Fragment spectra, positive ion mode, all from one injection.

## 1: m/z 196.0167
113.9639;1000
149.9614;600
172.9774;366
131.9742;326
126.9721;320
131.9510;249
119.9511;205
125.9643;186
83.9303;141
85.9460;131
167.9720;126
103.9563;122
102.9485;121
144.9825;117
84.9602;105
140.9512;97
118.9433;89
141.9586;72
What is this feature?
Likely inorganic or metal-containing ion. Eluted at 787 s.

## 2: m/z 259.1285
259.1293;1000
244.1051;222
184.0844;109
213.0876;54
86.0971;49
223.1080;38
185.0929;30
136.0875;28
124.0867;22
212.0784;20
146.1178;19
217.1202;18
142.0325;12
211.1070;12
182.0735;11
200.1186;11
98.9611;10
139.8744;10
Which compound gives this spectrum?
Ion C11H19N2O5+, likely [M+H]+ of C11H18N2O5; structure open. A better scan would help confirm this. Eluted at 783 s.
Peak formulas, by exact mass: 86.0971 C5H12N+ | 136.0875 C9H12O+• | 146.1178 C7H16NO2+ | 184.0844 C8H12N2O3+• | 185.0929 C8H13N2O3+ | 213.0876 C9H13N2O4+ | 223.1080 C11H15N2O3+ | 244.1051 C10H16N2O5+• | 259.1293 C11H19N2O5+ precursor
Possible structures for C11H18N2O5 [M+H]+ (probability): aplysiapalythine C, CN=C1CC(O)(CO)CC(NCC(=O)O)=C1OC: 0.26 | COC1=C(NC=C(O)CO)CC(O)(CO)CC1=N (in silico): 0.06 | other: 0.68

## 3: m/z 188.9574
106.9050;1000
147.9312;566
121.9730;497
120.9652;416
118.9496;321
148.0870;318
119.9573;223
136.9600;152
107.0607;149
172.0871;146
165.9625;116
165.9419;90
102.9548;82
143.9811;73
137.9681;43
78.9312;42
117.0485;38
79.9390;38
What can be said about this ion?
Likely inorganic or metal-containing ion. Eluted at 783 s.

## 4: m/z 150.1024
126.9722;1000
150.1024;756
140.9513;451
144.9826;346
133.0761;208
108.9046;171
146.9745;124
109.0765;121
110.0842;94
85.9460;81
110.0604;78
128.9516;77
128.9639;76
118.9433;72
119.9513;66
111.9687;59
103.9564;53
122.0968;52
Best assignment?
Tentative composition C8H12N3+. The call may need more than this one scan. Much of the strong signal is not assigned to this ion. Eluted at 784 s.

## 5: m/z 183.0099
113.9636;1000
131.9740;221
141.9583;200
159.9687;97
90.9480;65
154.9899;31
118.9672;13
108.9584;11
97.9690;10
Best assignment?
Likely inorganic or metal-containing ion. Eluted at 785 s.

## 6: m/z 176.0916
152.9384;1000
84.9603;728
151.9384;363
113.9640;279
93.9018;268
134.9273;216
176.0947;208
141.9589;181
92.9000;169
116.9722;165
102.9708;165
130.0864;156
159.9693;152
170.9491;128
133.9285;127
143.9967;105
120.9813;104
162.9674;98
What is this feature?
Ion C7H14NO4+, likely [M+H]+ of C7H13NO4; structure open. Much of the strong signal is not assigned to this ion. Eluted at 784 s.

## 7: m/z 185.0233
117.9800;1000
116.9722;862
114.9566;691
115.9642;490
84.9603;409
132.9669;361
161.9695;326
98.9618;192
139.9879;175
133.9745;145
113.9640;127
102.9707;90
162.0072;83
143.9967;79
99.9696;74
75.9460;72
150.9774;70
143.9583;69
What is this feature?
Likely inorganic or metal-containing ion. Eluted at 787 s.

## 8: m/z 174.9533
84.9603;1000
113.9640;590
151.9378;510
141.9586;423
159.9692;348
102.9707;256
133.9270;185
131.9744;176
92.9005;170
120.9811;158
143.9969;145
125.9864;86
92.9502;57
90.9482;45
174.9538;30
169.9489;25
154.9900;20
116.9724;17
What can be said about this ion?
Likely inorganic or metal-containing ion. Eluted at 786 s.

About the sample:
Source given for the study: environmental samples
Mass spectrometer: Q Exactive
Study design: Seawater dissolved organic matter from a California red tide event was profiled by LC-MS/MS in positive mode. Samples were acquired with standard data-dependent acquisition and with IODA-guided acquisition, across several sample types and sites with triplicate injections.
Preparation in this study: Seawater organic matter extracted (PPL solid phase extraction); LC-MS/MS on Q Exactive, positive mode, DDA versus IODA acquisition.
Material: seawater dissolved organic matter
Method: IODA acquisition, positive mode
Project: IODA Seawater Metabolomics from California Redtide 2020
